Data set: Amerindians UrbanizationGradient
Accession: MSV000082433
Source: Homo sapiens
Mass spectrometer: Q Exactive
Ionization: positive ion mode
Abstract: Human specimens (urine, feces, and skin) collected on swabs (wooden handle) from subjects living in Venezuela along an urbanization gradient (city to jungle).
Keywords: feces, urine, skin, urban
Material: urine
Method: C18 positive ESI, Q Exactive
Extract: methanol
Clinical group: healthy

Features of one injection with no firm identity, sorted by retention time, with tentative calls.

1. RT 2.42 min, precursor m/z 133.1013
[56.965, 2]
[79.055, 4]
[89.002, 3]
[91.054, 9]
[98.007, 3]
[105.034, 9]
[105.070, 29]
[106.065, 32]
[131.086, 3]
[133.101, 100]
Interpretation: Composition C10H13+; not identified further.

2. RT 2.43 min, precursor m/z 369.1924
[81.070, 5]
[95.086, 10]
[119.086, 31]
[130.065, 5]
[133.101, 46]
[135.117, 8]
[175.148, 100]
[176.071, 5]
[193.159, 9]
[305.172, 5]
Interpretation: Tentative composition C19H29O7+.
Peak formulas, by exact mass: 193.159 C13H21O+ | 175.148 C13H19+ | 135.117 C10H15+ | 133.101 C10H13+ | 119.086 C9H11+ | 95.086 C7H11+ | 81.070 C6H9+

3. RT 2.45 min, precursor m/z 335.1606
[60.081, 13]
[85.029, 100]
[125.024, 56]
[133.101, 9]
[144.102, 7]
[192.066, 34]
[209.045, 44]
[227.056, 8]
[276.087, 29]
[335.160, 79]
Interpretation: Ion C17H23N2O5+, likely [M+H]+ of C17H22N2O5; structure open.
Peak formulas, by exact mass: 335.160 C17H23N2O5+ (precursor) | 276.087 C14H14NO5+ | 209.045 C10H9O5+ | 192.066 C10H10NO3+ | 144.102 C7H14NO2+ | 133.101 C10H13+ | 125.024 C6H5O3+ | 85.029 C4H5O2+ | 60.081 C3H10N+

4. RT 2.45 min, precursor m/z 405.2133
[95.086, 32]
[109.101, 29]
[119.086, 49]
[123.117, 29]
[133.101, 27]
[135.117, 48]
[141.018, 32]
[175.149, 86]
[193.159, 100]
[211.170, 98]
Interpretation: Ion C19H33O9+, likely [M+H]+ of C19H32O9; structure open. Another ion of the same compound would help confirm this.
Peak formulas, by exact mass: 211.170 C13H23O2+ | 193.159 C13H21O+ | 175.149 C13H19+ | 141.018 C6H5O4+ | 135.117 C10H15+ | 133.101 C10H13+ | 123.117 C9H15+ | 119.086 C9H11+ | 109.101 C8H13+ | 95.086 C7H11+

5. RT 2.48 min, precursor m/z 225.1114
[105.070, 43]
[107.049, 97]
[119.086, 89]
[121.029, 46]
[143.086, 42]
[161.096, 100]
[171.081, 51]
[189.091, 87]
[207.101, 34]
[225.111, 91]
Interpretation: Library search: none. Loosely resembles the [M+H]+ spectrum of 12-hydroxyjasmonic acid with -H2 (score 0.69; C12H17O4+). Formula candidates: C12H17O4+ 0.89. If C12H17O4+: peaks explained: 207.101 C12H15O3+, 189.091 C12H13O2+, 171.081 C12H11O+, 161.096 C11H13O+, 143.086 C11H11+, 121.029 C7H5O2+, 119.086 C9H11+, 107.049 C7H7O+, 105.070 C8H9+. Mass differences fit H2O to 207.101, 2 H2O to 189.091, 3 H2O to 171.081, CH2O2 + H2O to 161.096.

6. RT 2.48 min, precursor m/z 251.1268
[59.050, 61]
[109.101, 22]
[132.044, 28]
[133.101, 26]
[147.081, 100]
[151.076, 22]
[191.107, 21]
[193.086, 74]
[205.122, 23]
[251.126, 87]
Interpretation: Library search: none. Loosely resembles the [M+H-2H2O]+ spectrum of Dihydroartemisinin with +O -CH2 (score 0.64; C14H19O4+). Formula candidates: C14H19O4+ 0.87. Top candidate: [M+H]+ of C14H18O4. If C14H19O4+: fragment formulas: 205.122 C13H17O2+, 193.086 C11H13O3+, 191.107 C12H15O2+, 151.076 C9H11O2+, 147.081 C10H11O+, 133.101 C10H13+, 109.101 C8H13+, 59.050 C3H7O+. Mass differences fit CH2O2 to 205.122, C2H4O2 to 191.107.

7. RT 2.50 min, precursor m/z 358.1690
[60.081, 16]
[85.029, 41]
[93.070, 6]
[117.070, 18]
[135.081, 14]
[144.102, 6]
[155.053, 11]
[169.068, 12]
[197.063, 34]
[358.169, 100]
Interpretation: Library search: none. Formula candidates: C17H28NO5S+ 0.77. If C17H28NO5S+: fragment formulas: 197.063 C10H13O2S+, 169.068 C9H13OS+, 155.053 C8H11OS+, 144.102 C7H14NO2+, 135.081 C9H11O+, 117.070 C9H9+, 93.070 C7H9+, 85.029 C4H5O2+, 60.081 C3H10N+.

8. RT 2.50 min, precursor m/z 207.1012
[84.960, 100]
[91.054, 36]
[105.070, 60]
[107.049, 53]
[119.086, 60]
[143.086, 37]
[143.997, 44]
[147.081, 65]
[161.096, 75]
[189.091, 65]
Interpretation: Composition C12H15O3+; not identified further.
Peak formulas, by exact mass: 189.091 C12H13O2+ | 161.096 C11H13O+ | 147.081 C10H11O+ | 143.086 C11H11+ | 119.086 C9H11+ | 107.049 C7H7O+ | 105.070 C8H9+ | 91.054 C7H7+

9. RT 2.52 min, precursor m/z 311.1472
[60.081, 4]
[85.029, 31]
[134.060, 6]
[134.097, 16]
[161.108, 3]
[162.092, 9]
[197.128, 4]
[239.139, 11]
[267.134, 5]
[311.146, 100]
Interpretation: Tentative composition C14H24NaO6+. A better scan would help confirm this.

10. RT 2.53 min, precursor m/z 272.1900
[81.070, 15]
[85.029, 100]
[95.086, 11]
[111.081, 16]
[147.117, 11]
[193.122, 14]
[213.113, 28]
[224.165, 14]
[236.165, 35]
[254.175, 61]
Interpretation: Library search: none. No confident formula. Low-mass fragments fit 95.086 C7H11+, 81.070 C6H9+.

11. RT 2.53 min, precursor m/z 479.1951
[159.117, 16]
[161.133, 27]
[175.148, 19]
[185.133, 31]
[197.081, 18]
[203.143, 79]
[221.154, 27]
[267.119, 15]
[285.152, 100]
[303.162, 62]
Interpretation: Tentative composition C20H32NO12+. The selected precursor is its M+1 isotope peak.

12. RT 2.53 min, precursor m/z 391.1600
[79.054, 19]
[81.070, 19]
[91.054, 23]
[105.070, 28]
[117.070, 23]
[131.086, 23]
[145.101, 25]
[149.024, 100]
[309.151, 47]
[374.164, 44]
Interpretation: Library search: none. No confident formula. Low-mass fragments fit 145.101 C11H13+, 131.086 C10H11+, 117.070 C9H9+, 105.070 C8H9+, 91.054 C7H7+, 81.070 C6H9+, 79.054 C6H7+. Often a marker: 91.054 (benzyl or tropylium); isomers are possible.

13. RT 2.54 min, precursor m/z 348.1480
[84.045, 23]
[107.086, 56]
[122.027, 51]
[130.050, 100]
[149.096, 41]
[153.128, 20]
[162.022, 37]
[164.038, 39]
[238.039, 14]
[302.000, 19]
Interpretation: Ion C15H26NO6S+, likely [M+H]+ of C15H25NO6S; structure open. A better scan would help confirm this.
Peak formulas, by exact mass: 238.039 C7H12NO6S+ | 164.038 C5H10NO3S+ | 162.022 C5H8NO3S+ | 153.128 C10H17O+ | 149.096 C10H13O+ | 130.050 C5H8NO3+ | 122.027 C3H8NO2S+ | 107.086 C8H11+ | 84.045 C4H6NO+

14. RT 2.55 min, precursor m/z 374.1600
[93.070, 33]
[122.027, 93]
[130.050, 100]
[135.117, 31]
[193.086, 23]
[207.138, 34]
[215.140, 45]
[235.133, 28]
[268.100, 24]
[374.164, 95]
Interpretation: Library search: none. No confident formula. Low-mass fragments fit 135.117 C10H15+, 130.050 C5H8NO3+, 93.070 C7H9+.

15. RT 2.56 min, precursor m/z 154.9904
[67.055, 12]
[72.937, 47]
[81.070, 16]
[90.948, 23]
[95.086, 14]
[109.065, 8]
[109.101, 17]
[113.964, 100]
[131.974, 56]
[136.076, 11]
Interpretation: Likely inorganic or metal-containing ion.

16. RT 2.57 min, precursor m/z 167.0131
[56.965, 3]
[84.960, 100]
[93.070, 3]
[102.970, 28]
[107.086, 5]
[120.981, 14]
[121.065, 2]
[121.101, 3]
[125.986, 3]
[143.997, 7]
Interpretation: Likely inorganic or metal-containing ion.

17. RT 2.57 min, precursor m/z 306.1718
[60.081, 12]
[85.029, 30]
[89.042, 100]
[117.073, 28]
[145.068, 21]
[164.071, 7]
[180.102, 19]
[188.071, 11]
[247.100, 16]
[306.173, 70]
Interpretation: Tentative composition C18H20N5+. This spectrum alone may not be enough to confirm it. Some main peaks are unassigned, so the spectrum may be mixed.

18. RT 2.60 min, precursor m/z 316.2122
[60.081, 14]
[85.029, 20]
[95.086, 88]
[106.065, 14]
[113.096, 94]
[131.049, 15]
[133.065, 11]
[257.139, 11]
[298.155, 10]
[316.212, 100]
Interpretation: Ion C16H30NO5+, likely [M+H]+ of C16H29NO5; structure open.
Peak formulas, by exact mass: 316.212 C16H30NO5+ (precursor) | 257.139 C13H21O5+ | 133.065 C9H9O+ | 131.049 C9H7O+ | 113.096 C7H13O+ | 106.065 C7H8N+ | 95.086 C7H11+ | 85.029 C4H5O2+ | 60.081 C3H10N+

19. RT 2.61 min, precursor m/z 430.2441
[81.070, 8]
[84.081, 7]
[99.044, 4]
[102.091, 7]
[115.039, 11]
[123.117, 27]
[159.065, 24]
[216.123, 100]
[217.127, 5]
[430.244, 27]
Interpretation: Likely COC(=O)CCC(=O)OCCN1C(C)(C)CC(OC(=O)CCC(=O)OC)CC1(C)C (C21H35NO8, [M+H]+). Likely class: Carboxylic acids and derivatives.
Peak formulas, by exact mass: 430.244 C21H36NO8+ (precursor) | 216.123 C10H18NO4+ | 159.065 C7H11O4+ (*CCOC(=O)CCC(=O)OC) | 123.117 C9H15+ | 115.039 C5H7O3+ (*C(=O)CCC(=O)OC) | 102.091 C5H12NO+ | 99.044 C5H7O2+ | 84.081 C5H10N+ tetrahydropyridinium (piperidine type) | 81.070 C6H9+
Chance of each structure for C21H35NO8 [M+H]+: COC(=O)CCC(=O)OCCN1C(C)(C)CC(OC(=O)CCC(=O)OC)CC1(C)C (78%) | not listed (22%)

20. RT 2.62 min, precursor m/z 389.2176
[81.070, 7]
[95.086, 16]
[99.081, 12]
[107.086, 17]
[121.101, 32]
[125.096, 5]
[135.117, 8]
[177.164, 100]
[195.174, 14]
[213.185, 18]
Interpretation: Ion C19H33O8+, likely [M+H]+ of C19H32O8; structure open.
Peak formulas, by exact mass: 213.185 C13H25O2+ | 195.174 C13H23O+ | 177.164 C13H21+ | 135.117 C10H15+ | 125.096 C8H13O+ | 121.101 C9H13+ | 107.086 C8H11+ | 99.081 C6H11O+ | 95.086 C7H11+ | 81.070 C6H9+

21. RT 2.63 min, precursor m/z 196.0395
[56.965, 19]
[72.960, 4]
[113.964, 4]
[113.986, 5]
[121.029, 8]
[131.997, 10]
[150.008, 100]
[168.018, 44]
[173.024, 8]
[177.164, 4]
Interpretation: Reads as calcium adduct ion (CaC6H10N3O2+).

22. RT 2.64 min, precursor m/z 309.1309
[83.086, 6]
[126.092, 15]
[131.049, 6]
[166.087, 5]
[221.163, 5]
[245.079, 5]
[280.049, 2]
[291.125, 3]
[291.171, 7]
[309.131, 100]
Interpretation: Tentative composition C14H22NaO6+. Another ion of the same compound would help confirm this.

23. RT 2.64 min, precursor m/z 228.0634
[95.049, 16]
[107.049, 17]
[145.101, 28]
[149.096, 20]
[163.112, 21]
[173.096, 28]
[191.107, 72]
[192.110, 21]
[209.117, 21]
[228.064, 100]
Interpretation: Composition C11H11NNaO3+; not identified further. Another ion of the same compound would help confirm this.

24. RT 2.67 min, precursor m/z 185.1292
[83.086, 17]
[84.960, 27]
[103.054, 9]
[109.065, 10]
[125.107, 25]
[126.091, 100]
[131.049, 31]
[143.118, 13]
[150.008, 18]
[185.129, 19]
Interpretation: Ion C9H17N2O2+, likely [M+H]+ of C9H16N2O2; structure open.
Peak formulas, by exact mass: 185.129 C9H17N2O2+ (precursor) | 143.118 C7H15N2O+ | 126.091 C7H12NO+ | 125.107 C7H13N2+ | 109.065 C7H9O+ | 103.054 C8H7+ | 83.086 C6H11+

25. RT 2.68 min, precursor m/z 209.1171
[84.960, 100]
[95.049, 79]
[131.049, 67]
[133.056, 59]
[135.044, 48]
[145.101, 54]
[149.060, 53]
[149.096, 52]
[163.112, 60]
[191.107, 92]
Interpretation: Composition C12H17O3+; not identified further.
Peak formulas, by exact mass: 191.107 C12H15O2+ | 163.112 C11H15O+ | 149.096 C10H13O+ | 149.060 C9H9O2+ | 145.101 C11H13+ | 135.044 C8H7O2+ | 131.049 C9H7O+ | 95.049 C6H7O+

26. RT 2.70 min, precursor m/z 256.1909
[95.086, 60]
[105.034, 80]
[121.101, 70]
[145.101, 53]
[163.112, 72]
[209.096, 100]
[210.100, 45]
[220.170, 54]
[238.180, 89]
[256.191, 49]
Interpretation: Composition C14H26NO3+; not identified further.
Peak formulas, by exact mass: 256.191 C14H26NO3+ (precursor) | 238.180 C14H24NO2+ | 220.170 C14H22NO+ | 163.112 C11H15O+ | 145.101 C11H13+ | 121.101 C9H13+ | 105.034 C7H5O+ | 95.086 C7H11+

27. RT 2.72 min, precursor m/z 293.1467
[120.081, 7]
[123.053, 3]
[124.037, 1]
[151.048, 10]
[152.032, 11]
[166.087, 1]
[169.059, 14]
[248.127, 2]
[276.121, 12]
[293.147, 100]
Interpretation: A weak lead: FA 8:1 amide of glutamine, C13H22N2O4, [M+Na]+.
Peak formulas, by exact mass: 293.147 C13H22N2NaO4+ (precursor) | 276.121 C13H19NNaO4+ | 248.127 C12H19NNaO3+ | 169.059 C5H10N2NaO3+ | 166.087 C9H12NO2+ | 152.032 C5H7NNaO3+ | 151.048 C5H8N2NaO2+ | 124.037 C4H7NNaO2+ | 123.053 C4H8N2NaO+ | 120.081 C8H10N+

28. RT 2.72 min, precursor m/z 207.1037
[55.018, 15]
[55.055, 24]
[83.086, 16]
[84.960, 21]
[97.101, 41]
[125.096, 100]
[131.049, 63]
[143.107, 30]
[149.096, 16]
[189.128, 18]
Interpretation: Ion C12H15O3+, likely [M+H]+ of C12H14O3; structure open.
Peak formulas, by exact mass: 149.096 C10H13O+ | 131.049 C9H7O+ | 125.096 C8H13O+ | 83.086 C6H11+ | 55.055 C4H7+ | 55.018 C3H3O+

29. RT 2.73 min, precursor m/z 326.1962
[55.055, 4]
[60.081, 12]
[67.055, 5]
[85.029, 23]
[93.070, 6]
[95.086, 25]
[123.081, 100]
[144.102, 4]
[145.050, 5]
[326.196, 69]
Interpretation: A weak lead: CAR 10:3;O, C17H27NO5, [M+H]+.
Peak formulas, by exact mass: 326.196 C17H28NO5+ (precursor) | 145.050 C6H9O4+ | 144.102 C7H14NO2+ | 123.081 C8H11O+ | 95.086 C7H11+ | 93.070 C7H9+ | 85.029 C4H5O2+ | 67.055 C5H7+ | 60.081 C3H10N+

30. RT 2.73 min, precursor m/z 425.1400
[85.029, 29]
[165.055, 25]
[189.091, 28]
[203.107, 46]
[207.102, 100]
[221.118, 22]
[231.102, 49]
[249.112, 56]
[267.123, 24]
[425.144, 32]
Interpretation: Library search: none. Formula candidates: C15H25N2O12+ 0.77; C27H21O5+ 0.09. Top candidate: [M+H]+ of C15H24N2O12. If C15H25N2O12+: fragments: 267.123 C14H19O5+, 249.112 C14H17O4+, 231.102 C14H15O3+, 221.118 C13H17O3+, 207.102 C12H15O3+, 203.107 C13H15O2+, 189.091 C12H13O2+, 165.055 C9H9O3+, 85.029 C4H5O2+.

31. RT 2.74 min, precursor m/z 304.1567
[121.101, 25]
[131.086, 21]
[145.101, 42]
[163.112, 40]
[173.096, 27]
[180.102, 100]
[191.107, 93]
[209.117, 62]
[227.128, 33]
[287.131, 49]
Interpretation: Tentative composition C14H26NO4S+. A better scan would help confirm this.
Peak formulas, by exact mass: 287.131 C14H23O4S+ | 227.128 C12H19O4+ | 209.117 C12H17O3+ | 191.107 C12H15O2+ | 180.102 C10H14NO2+ | 173.096 C12H13O+ | 163.112 C11H15O+ | 145.101 C11H13+ | 131.086 C10H11+ | 121.101 C9H13+

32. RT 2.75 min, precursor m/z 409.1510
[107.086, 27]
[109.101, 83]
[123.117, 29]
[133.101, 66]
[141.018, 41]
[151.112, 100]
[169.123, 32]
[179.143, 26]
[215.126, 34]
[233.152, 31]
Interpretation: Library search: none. Formula candidates: C21H21N4O5+ 0.41. Low-mass fragments fit 151.112 C10H15O+, 133.101 C10H13+, 123.117 C9H15+, 109.101 C8H13+, 107.086 C8H11+.

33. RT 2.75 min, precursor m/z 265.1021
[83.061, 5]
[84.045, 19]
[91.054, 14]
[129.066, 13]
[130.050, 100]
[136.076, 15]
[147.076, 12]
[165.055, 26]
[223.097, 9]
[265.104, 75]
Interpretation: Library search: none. No confident formula. Low-mass fragments fit 147.076 C5H11N2O3+, 136.076 C8H10NO+, 130.050 C5H8NO3+, 129.066 C5H9N2O2+, 91.054 C7H7+, 84.045 C4H6NO+. Often a marker: 136.076 (tyrosine immonium), 84.045 (glutamate or glutamine fragment); isomers are possible.

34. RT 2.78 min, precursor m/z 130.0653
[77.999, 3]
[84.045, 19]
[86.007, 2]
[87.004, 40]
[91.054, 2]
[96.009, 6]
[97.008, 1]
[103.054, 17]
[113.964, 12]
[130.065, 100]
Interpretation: Composition C9H8N+; not identified further. A better scan would help confirm this.
